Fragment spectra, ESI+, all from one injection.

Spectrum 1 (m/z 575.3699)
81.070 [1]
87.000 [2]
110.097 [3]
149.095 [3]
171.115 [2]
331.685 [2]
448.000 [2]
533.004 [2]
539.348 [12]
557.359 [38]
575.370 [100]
Tentative composition C32H51N2O7+. (p = 0.63). Eluted at 497 s.
Fragment ions: 110.097 C7H12N+; 149.095 C10H13O+; 539.348 C32H47N2O5+ (loss of 2 H2O); 557.359 C32H49N2O6+ (loss of H2O); 575.370 C32H51N2O7+ precursor

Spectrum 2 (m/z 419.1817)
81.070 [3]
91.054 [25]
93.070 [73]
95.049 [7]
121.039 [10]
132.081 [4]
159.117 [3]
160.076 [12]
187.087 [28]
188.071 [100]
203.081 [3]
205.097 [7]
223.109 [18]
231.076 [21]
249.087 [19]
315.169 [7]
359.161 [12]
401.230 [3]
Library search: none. Formula candidates: C21H27N2O7+ (score 0.56, explains 95%). If right, neutral C21H26N2O7, [M+H]+. Assuming C21H27N2O7+: assigned ions: 359.161 C19H23N2O5+, 315.169 C18H23N2O3+, 249.087 C12H13N2O4+, 231.076 C12H11N2O3+, 223.109 C11H15N2O3+, 205.097 C11H13N2O2+, 188.071 C11H10NO2+, 187.087 C11H11N2O+, 160.076 C10H10NO+, 121.039 C6H5N2O+, 95.049 C6H7O+, 93.070 C7H9+, 91.054 C7H7+. Precursor loses C2H4O2 to 359.161. Eluted at 525 s.

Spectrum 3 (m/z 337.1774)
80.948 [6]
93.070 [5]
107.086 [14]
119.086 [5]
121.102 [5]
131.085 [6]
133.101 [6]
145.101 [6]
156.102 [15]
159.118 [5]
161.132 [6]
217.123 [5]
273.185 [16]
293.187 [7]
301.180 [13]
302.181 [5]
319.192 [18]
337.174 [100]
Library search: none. No formula scored well. Precursor loses CO2 to 293.187. Fragments with one fitting formula: 161.132 C12H17+, 156.102 C8H14NO2+, 145.101 C11H13+, 133.101 C10H13+, 131.085 C10H11+, 121.102 C9H13+, 119.086 C9H11+, 107.086 C8H11+, 93.070 C7H9+. Eluted at 549 s.

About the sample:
Source given for the study: environmental samples
Mass spectrometer: Q Exactive
Study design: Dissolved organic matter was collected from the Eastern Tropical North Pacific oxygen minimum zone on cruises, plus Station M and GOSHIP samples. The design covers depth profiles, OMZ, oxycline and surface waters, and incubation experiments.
Extract: solid phase extraction (PPL), methanol
Material: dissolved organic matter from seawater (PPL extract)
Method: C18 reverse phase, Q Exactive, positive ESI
Dataset: Lab ETNP 2017 and 2018
Keywords: DOM, marine metabolomes
